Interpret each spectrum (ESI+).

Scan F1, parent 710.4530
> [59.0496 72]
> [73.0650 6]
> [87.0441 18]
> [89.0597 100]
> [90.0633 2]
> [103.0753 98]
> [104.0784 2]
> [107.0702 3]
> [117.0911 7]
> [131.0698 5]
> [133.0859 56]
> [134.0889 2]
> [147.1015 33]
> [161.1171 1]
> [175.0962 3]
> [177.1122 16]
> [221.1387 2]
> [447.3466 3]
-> Tentatively COCCOCCOCCOCCOCCOCCOCCOCCOCCOCCOCCOCCOCCOCCOCCO (C31H64O16, [M+NH4]+). Likely class: Organooxygen compounds. (p = 0.53). Retention time: 3.4 min.
Peak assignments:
m/z 59.0496 C3H7O+
m/z 73.0650 C4H9O+
m/z 87.0441 C4H7O2+
m/z 89.0597 C4H9O2+
m/z 103.0753 C5H11O2+
m/z 117.0911 C6H13O2+
m/z 131.0698 C6H11O3+
m/z 133.0859 C6H13O3+
m/z 147.1015 C7H15O3+
m/z 177.1122 C8H17O4+
Ranked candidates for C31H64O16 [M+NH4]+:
COCCOCCOCCOCCOCCOCCOCCOCCOCCOCCOCCOCCOCCOCCOCCO 0.53
none of these 0.47

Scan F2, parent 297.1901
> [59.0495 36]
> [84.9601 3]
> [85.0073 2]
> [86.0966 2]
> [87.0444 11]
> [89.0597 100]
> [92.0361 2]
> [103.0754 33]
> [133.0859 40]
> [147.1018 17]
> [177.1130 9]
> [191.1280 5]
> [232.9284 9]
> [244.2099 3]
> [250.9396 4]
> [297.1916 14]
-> Tentatively hexaethylene glycol monomethyl ether, COCCOCCOCCOCCOCCOCCO (C13H28O7, [M+H]+). Likely class: Organooxygen compounds. (p = 0.69). Retention time: 2.1 min.
Peak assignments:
m/z 59.0495 C3H7O+
m/z 87.0444 C4H7O2+
m/z 89.0597 C4H9O2+
m/z 103.0754 C5H11O2+
m/z 133.0859 C6H13O3+
m/z 147.1018 C7H15O3+
m/z 177.1130 C8H17O4+
m/z 191.1280 C9H19O4+
m/z 297.1916 C13H29O7+ (precursor)
Ranked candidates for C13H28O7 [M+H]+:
hexaethylene glycol monomethyl ether, COCCOCCOCCOCCOCCOCCO 0.69
none of these 0.31

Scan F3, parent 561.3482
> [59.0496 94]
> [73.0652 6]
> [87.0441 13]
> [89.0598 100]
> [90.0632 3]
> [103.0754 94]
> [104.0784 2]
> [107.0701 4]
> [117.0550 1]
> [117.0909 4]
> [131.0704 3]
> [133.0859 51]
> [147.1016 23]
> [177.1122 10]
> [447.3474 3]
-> Tentatively COCCOCCOCCOCCOCCOCCOCCOCCOCCOCCOCCOCCO (C25H52O13, [M+H]+). (p = 0.63). Retention time: 3.2 min.
Peak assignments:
m/z 59.0496 C3H7O+
m/z 73.0652 C4H9O+
m/z 87.0441 C4H7O2+
m/z 89.0598 C4H9O2+
m/z 103.0754 C5H11O2+
m/z 133.0859 C6H13O3+
m/z 147.1016 C7H15O3+
m/z 177.1122 C8H17O4+
Ranked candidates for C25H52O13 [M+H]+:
COCCOCCOCCOCCOCCOCCOCCOCCOCCOCCOCCOCCO 0.63
none of these 0.37

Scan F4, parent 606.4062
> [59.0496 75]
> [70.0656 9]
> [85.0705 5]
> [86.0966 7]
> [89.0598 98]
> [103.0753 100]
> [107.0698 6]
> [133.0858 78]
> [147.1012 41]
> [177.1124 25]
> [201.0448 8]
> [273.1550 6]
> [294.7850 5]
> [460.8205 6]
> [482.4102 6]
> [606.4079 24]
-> Likely formula C27H56O13 ([M+NH4]+, ion C27H60NO13+). Likely class: Organooxygen compounds. (p = 0.81). Retention time: 3.2 min.
Peak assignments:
m/z 59.0496 C3H7O+
m/z 89.0598 C4H9O2+
m/z 103.0753 C5H11O2+
m/z 107.0698 C4H11O3+
m/z 133.0858 C6H13O3+
m/z 147.1012 C7H15O3+
m/z 177.1124 C8H17O4+
m/z 606.4079 C27H60NO13+ (precursor)
Ranked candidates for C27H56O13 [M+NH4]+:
CCOCCOCCOCCOCCOCCOCCOCCOCCOCCOCCOCCOCCOC 0.07
CCCOCCOCCOCCOCCOCCOCCOCCOCCOCCOCCOCCOCCO 0.05
none of these 0.88

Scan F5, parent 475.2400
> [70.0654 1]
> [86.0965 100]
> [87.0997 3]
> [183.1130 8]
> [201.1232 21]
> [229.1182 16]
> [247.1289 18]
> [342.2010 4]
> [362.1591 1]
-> Candidate ion formulas, none certain: C20H35N4O9+ (95% of fragment height). Low-mass fragments fit 86.0965 C5H12N+. Often a marker: 86.0965 (leucine or isoleucine immonium); isomers are possible. Retention time: 2.4 min.

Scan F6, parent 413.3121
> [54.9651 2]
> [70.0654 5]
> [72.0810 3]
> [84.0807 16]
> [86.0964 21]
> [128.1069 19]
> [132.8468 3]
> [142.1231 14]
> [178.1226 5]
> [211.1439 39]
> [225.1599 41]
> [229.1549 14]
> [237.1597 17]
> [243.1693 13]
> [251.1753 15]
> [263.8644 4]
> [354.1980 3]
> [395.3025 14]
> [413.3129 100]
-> Likely formula C21H40N4O4 ([M+H]+, ion C21H41N4O4+). (p = 0.71). Retention time: 2.5 min.
Peak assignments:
m/z 70.0654 C4H8N+
m/z 72.0810 C4H10N+
m/z 84.0807 C5H10N+
m/z 86.0964 C5H12N+
m/z 128.1069 C7H14NO+
m/z 142.1231 C8H16NO+
m/z 178.1226 C11H16NO+
m/z 211.1439 C11H19N2O2+
m/z 225.1599 C12H21N2O2+
m/z 229.1549 C11H21N2O3+
m/z 237.1597 C13H21N2O2+
m/z 243.1693 C12H23N2O3+
m/z 251.1753 C14H23N2O2+
m/z 395.3025 C21H39N4O3+ (H2O lost)
m/z 413.3129 C21H41N4O4+ (precursor)
Ranked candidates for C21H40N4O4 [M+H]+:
CC(C)CC1CNCC(C(=O)NC(C(=O)NC(CCN)C(=O)C(C)C)C(C)O)C1 0.14
CC(C)CN1CCCC(C(=O)NC(C(=O)NC(CCN)C(=O)C(C)C)C(C)O)C1 0.04
none of these 0.82

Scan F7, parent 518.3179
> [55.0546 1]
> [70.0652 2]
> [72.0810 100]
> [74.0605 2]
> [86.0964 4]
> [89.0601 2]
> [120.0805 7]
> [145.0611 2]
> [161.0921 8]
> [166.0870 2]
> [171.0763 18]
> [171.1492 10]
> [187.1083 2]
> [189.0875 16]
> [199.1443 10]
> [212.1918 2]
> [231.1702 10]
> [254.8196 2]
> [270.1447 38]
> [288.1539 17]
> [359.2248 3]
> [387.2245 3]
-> Ion formula probably C22H48NO12+. Likely class: Carboxylic acids and derivatives. This scan alone may not settle the call. (p = 0.89). Retention time: 2.8 min.

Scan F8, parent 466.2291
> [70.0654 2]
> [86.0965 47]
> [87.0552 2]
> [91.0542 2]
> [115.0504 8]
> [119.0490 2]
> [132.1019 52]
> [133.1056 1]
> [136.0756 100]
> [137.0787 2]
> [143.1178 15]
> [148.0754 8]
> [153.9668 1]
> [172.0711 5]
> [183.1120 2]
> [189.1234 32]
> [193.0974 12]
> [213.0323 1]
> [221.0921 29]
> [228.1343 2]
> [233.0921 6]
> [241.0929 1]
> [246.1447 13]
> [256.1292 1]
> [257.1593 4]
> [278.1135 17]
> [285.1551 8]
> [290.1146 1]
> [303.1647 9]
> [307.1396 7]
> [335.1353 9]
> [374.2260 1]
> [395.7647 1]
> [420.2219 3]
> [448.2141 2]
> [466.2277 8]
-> [M+H]+ of C21H31N5O7; a weak lead is CC(C)CC(NC(=O)CNC(=O)CNC(=O)CNC(=O)C(N)Cc1ccc(O)cc1)C(=O)O or something close to it. Likely class: Polypeptides. (p = 0.52). Retention time: 2.2 min.
Peak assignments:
m/z 86.0965 C5H12N+
m/z 115.0504 C4H7N2O2+
m/z 132.1019 C6H14NO2+
m/z 136.0756 C8H10NO+
m/z 143.1178 C7H15N2O+
m/z 148.0754 C9H10NO+
m/z 172.0711 C6H10N3O3+
m/z 189.1234 C8H17N2O3+
m/z 193.0974 C10H13N2O2+
m/z 221.0921 C11H13N2O3+
m/z 233.0921 C12H13N2O3+
m/z 246.1447 C10H20N3O4+
m/z 278.1135 C13H16N3O4+
m/z 285.1551 C12H21N4O4+
m/z 307.1396 C14H19N4O4+
m/z 335.1353 C15H19N4O5+
m/z 466.2277 C21H32N5O7+ (precursor)
Ranked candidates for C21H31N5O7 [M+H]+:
CC(C)CC(NC(=O)CNC(=O)CNC(=O)CNC(=O)C(N)Cc1ccc(O)cc1)C(=O)O 0.35
none of these 0.65

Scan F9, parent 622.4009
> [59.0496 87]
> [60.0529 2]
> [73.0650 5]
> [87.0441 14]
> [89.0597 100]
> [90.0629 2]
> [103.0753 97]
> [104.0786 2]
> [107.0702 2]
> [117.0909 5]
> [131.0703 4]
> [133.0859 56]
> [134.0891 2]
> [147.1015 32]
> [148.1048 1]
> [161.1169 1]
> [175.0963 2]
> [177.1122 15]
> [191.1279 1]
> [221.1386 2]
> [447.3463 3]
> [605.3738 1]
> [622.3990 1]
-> Tentatively COCCOCCOCCOCCOCCOCCOCCOCCOCCOCCOCCOCCOCCO (C27H56O14, [M+NH4]+). Likely class: Organooxygen compounds. (p = 0.65). Retention time: 3.3 min.
Peak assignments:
m/z 59.0496 C3H7O+
m/z 73.0650 C4H9O+
m/z 87.0441 C4H7O2+
m/z 89.0597 C4H9O2+
m/z 103.0753 C5H11O2+
m/z 117.0909 C6H13O2+
m/z 133.0859 C6H13O3+
m/z 147.1015 C7H15O3+
m/z 177.1122 C8H17O4+
m/z 622.3990 C27H60NO14+ (precursor)
Ranked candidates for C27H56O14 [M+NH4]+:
COCCOCCOCCOCCOCCOCCOCCOCCOCCOCCOCCOCCOCCO 0.65
none of these 0.35

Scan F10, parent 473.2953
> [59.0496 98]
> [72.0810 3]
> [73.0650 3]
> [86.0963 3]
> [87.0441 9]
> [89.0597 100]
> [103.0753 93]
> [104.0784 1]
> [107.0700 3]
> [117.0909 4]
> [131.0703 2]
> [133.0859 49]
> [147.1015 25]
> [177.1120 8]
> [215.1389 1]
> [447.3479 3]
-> Tentatively COCCOCCOCCOCCOCCOCCOCCOCCOCCOCCO (C21H44O11, [M+H]+). Likely class: Organooxygen compounds. (p = 0.53). Retention time: 3.0 min.
Peak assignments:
m/z 59.0496 C3H7O+
m/z 87.0441 C4H7O2+
m/z 89.0597 C4H9O2+
m/z 103.0753 C5H11O2+
m/z 133.0859 C6H13O3+
m/z 147.1015 C7H15O3+
m/z 177.1120 C8H17O4+
Ranked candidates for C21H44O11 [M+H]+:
COCCOCCOCCOCCOCCOCCOCCOCCOCCOCCO 0.53
none of these 0.47

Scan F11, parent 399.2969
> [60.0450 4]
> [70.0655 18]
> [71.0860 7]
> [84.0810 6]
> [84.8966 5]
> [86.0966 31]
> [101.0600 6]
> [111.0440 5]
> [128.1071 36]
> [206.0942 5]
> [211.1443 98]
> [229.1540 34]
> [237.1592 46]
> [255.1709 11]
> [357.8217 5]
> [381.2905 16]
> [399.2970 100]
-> Candidate ion formulas, none certain: C20H39N4O4+ (87% of fragment height). Low-mass fragments fit 128.1071 C7H14NO+, 101.0600 C5H9O2+, 86.0966 C5H12N+, 84.0810 C5H10N+, 71.0860 C5H11+, 70.0655 C4H8N+. Often a marker: 86.0966 (leucine or isoleucine immonium), 70.0655 (proline immonium); isomers are possible. Retention time: 2.2 min.

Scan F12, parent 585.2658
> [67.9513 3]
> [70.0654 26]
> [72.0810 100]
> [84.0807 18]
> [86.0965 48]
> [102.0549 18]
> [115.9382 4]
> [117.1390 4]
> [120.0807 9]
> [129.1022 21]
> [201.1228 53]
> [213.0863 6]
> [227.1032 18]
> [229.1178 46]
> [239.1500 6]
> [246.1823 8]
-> Candidate ion formulas, none certain: C27H41N2O12+ (94% of fragment height). Low-mass fragments fit 129.1022 C6H13N2O+, 120.0807 C8H10N+, 102.0549 C4H8NO2+, 86.0965 C5H12N+, 84.0807 C5H10N+, 72.0810 C4H10N+, 70.0654 C4H8N+. Often a marker: 86.0965 (leucine or isoleucine immonium), 84.0807 (lysine or pipecolate immonium), 70.0654 (proline immonium); isomers are possible. Retention time: 2.9 min.

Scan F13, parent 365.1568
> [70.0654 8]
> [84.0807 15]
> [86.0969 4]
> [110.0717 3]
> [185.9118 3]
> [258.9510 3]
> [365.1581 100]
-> Low-mass fragments fit 86.0969 C5H12N+, 84.0807 C5H10N+, 70.0654 C4H8N+. Often a marker: 86.0969 (leucine or isoleucine immonium), 84.0807 (lysine or pipecolate immonium), 70.0654 (proline immonium); isomers are possible. Retention time: 2.2 min.

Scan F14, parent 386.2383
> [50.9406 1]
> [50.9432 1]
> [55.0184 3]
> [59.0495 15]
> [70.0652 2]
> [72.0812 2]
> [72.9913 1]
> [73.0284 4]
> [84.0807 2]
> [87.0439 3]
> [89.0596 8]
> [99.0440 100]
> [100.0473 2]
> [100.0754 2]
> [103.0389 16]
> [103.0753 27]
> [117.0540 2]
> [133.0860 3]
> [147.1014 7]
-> Likely formula C16H32O9 ([M+NH4]+, ion C16H36NO9+). (p = 0.79). Retention time: 2.8 min.
Peak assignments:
m/z 59.0495 C3H7O+
m/z 89.0596 C4H9O2+
m/z 99.0440 C5H7O2+
m/z 103.0389 C4H7O3+
m/z 103.0753 C5H11O2+
m/z 147.1014 C7H15O3+
Ranked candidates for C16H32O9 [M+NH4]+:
COCCOCCOCCOCCOCCOCCOCCC(=O)O 0.46
COCCOCCOCCOCCOCCOCCOCCOC=O 0.10
CCCOCCOCCOCCOC1C(CO)OC(OC)C(O)C1O 0.03
none of these 0.41

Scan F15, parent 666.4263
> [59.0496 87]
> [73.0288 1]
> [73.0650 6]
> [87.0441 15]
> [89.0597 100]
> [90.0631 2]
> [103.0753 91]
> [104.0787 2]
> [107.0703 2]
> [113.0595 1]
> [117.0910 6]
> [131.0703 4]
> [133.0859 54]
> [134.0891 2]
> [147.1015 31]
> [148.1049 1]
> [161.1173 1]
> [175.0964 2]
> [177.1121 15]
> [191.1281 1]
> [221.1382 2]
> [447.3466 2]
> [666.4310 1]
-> Likely COCCOCCOCCOCCOCCOCCOCCOCCOCCOCCOCCOCCOCCOCCO (C29H60O15, [M+NH4]+). Likely class: Organooxygen compounds. (p = 0.70). Retention time: 3.4 min.
Peak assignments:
m/z 59.0496 C3H7O+
m/z 73.0650 C4H9O+
m/z 87.0441 C4H7O2+
m/z 89.0597 C4H9O2+
m/z 103.0753 C5H11O2+ (piece *CCOCCOC)
m/z 117.0910 C6H13O2+
m/z 133.0859 C6H13O3+
m/z 147.1015 C7H15O3+ (piece *CCOCCOCCOC)
m/z 177.1121 C8H17O4+
m/z 666.4310 C29H64NO15+ (precursor)
Ranked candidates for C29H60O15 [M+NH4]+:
COCCOCCOCCOCCOCCOCCOCCOCCOCCOCCOCCOCCOCCOCCO 0.70
none of these 0.30

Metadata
Organism: Homo sapiens
Acquired on: Q Exactive
Material: saliva
Extract: 80% methanol
Time: 12:00 h
Project: SEED - Saliva Dataset
Tags: saliva, human, SEED
